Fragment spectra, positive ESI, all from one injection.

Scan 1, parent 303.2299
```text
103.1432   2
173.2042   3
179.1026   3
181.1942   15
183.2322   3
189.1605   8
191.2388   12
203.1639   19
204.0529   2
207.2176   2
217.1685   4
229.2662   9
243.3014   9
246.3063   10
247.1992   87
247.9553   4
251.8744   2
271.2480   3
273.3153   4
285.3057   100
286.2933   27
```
Tentative composition C18H32NaO2+. Another ion of the same compound would help confirm this. Much of the strong signal is not assigned to this ion. RT 12.4 min.

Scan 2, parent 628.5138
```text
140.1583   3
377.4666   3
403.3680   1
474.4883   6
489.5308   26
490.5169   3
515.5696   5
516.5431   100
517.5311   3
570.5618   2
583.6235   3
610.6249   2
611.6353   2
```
Likely inorganic or metal-containing ion. This scan alone may not settle the call. Estimated probability 0.67. RT 12.7 min.

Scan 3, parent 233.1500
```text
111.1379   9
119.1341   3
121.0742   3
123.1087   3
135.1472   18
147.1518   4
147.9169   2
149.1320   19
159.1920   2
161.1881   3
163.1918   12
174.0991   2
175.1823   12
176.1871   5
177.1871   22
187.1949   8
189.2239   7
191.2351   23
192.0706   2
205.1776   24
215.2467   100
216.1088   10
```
The ion is C13H22NaO2+. Another ion of the same compound would help confirm this. Much of the strong signal is not assigned to this ion. RT 12.3 min.

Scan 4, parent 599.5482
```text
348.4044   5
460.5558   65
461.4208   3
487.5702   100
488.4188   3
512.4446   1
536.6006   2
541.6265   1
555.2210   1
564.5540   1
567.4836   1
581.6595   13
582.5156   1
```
Tentative composition C35H67N8+. This scan alone may not settle the call. Much of the strong signal is not assigned to this ion. RT 12.5 min.

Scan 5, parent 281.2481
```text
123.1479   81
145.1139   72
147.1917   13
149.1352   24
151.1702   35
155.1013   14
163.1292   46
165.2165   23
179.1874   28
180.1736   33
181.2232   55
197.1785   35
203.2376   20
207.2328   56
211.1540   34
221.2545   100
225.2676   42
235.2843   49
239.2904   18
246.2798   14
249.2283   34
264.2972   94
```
Tentative composition C18H33O2+. This scan alone may not settle the call. Much of the strong signal is not assigned to this ion. RT 12.5 min.

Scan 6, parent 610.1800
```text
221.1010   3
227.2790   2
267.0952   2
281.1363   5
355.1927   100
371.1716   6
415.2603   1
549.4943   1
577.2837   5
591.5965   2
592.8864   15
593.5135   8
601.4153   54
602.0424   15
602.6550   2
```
Likely siloxane background ion. This scan alone may not settle the call. Estimated probability 0.90. RT 12.3 min.

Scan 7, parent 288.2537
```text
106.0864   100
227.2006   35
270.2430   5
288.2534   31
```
Likely Lauryl diethanolamide, CCCCCCCCCCCC(=O)N(CCO)CCO or a close isomer (C16H33NO3, [M+H]+). Likely class: Fatty Acyls. Estimated probability 0.87. RT 12.4 min.
Peak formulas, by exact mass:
106.0864 = C4H12NO2+
227.2006 = C14H27O2+ (loss of C2H7NO)
270.2430 = C16H32NO2+ (loss of H2O)
288.2534 = precursor
Chance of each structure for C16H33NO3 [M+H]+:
0.87 Lauryl diethanolamide, CCCCCCCCCCCC(=O)N(CCO)CCO
0.13 not listed

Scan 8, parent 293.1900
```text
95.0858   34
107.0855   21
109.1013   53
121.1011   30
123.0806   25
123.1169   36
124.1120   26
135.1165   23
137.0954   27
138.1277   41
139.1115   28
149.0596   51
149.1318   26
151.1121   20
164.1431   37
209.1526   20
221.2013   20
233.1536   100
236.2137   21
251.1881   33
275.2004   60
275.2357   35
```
Low-mass fragments fit 135.1165 C10H15+, 123.1169 C9H15+, 121.1011 C9H13+, 109.1013 C8H13+, 107.0855 C8H11+, 95.0858 C7H11+. RT 12.6 min.

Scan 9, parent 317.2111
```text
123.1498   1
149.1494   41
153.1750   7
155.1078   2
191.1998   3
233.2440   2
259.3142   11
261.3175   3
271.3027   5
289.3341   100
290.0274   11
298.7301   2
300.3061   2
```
The ion is C20H29O3+. This scan alone may not settle the call. Much of the strong signal is not assigned to this ion. RT 12.2 min.

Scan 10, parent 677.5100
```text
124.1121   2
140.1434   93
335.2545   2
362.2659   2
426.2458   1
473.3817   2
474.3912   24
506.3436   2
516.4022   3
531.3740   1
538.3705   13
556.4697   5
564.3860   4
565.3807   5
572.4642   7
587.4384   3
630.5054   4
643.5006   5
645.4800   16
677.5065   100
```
Tentative composition C37H74O8P+. This scan alone may not settle the call. RT 12.2 min.

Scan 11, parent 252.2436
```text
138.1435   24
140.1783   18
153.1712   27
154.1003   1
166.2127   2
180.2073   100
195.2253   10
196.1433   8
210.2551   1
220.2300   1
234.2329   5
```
The ion is C15H30N3+. This scan alone may not settle the call. Much of the strong signal is not assigned to this ion. RT 12.4 min.

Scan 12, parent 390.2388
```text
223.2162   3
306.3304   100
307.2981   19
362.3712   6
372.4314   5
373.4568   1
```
Tentative composition C21H32N3O4+. This scan alone may not settle the call. Much of the strong signal is not assigned to this ion. RT 12.7 min.

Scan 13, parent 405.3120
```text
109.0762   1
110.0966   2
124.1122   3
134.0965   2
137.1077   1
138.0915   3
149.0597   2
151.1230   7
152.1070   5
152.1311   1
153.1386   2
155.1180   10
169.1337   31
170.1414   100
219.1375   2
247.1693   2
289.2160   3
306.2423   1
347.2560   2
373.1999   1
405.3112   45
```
Low-mass fragments fit 151.1230 C9H15N2+. Tentative formulas, best first: C24H41N2O3+ (98% of fragment height). RT 12.6 min.

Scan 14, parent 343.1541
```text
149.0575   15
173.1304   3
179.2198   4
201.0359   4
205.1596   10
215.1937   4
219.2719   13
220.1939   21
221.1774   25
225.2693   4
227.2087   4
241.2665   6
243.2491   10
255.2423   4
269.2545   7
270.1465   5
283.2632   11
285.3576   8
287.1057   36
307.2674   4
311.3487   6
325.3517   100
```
Tentative composition C20H23O5+. This scan alone may not settle the call. Much of the strong signal is not assigned to this ion. RT 12.6 min.

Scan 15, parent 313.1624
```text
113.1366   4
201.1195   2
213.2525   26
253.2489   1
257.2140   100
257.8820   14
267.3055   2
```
Tentative composition C14H26NaO6+. This scan alone may not settle the call. Much of the strong signal is not assigned to this ion. RT 12.2 min.

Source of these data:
Source: Homo sapiens
MS platform: LTQ Orbitrap Velos
Sample: material: primary human airway epithelial cells; treatment: icMERS-CoV infection; time: 0 h; method: lipidomics LC-MS/MS positive mode, HSS T3 column, LTQ Orbitrap Velos
Dataset: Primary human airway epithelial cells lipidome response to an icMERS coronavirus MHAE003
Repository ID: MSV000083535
